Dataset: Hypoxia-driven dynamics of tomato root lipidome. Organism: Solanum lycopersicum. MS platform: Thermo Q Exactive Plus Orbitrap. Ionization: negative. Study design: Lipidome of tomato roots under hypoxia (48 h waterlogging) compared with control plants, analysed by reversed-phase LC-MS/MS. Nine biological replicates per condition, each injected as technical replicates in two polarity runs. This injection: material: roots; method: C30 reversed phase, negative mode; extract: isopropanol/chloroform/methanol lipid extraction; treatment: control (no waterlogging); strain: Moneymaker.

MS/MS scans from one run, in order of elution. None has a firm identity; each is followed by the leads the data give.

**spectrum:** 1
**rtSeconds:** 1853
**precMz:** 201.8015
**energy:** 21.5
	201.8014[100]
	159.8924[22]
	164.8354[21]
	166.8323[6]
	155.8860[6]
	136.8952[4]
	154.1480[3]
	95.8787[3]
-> Likely inorganic or metal-containing ion.

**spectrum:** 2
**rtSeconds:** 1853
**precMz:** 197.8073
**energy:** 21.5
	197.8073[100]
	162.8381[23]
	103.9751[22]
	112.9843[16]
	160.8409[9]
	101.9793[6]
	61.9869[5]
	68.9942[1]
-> Likely inorganic or metal-containing ion.

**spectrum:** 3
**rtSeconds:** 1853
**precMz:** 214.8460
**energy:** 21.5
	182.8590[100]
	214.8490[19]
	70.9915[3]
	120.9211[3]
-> Likely inorganic or metal-containing ion. A better scan would help confirm this. The spectrum may be mixed.

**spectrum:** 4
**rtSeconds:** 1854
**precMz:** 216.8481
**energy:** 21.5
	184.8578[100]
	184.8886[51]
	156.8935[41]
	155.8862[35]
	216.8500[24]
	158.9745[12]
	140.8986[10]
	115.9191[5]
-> Likely inorganic or metal-containing ion. The spectrum may be mixed.

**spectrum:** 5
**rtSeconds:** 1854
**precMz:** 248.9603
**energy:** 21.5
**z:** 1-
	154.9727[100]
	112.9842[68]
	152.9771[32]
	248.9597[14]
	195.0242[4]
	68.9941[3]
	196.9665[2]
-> Likely inorganic or metal-containing ion.

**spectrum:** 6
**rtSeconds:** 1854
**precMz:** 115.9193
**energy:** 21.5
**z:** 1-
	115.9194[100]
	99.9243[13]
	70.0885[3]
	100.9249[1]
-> Likely inorganic or metal-containing ion. A better scan would help confirm this.

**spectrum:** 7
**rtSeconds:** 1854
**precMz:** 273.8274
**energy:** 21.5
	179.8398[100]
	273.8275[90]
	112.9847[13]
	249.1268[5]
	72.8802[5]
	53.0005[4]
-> Likely inorganic or metal-containing ion.

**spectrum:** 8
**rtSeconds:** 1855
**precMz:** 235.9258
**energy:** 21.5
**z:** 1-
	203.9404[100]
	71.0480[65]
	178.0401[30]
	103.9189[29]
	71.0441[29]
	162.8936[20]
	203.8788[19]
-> Likely inorganic or metal-containing ion. A better scan would help confirm this.

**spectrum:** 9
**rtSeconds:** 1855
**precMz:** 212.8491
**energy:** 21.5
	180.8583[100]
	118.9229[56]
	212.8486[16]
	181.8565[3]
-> Likely inorganic or metal-containing ion. The spectrum may be mixed.

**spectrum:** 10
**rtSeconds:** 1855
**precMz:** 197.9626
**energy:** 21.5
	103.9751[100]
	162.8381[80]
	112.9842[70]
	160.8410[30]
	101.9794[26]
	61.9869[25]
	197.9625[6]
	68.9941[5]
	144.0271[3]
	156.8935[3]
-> Likely inorganic or metal-containing ion. The spectrum may be mixed.

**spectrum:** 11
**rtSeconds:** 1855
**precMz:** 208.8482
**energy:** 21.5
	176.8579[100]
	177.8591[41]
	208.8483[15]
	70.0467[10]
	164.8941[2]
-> Likely inorganic or metal-containing ion.

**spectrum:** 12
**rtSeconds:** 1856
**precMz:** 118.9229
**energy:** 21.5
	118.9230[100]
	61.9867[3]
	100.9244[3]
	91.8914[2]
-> Likely inorganic or metal-containing ion. A better scan would help confirm this. The spectrum may be mixed.

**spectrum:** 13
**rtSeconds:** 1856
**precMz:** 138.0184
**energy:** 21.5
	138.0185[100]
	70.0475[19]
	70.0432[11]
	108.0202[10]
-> Likely inorganic or metal-containing ion. A better scan would help confirm this.

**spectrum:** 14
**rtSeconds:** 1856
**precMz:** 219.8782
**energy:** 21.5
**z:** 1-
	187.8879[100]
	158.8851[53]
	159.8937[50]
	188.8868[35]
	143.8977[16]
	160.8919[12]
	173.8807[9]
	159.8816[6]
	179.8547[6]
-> Likely inorganic or metal-containing ion.

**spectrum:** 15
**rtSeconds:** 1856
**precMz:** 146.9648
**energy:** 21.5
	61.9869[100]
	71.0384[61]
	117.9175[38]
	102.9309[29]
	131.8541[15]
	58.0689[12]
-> Likely inorganic or metal-containing ion. A better scan would help confirm this.
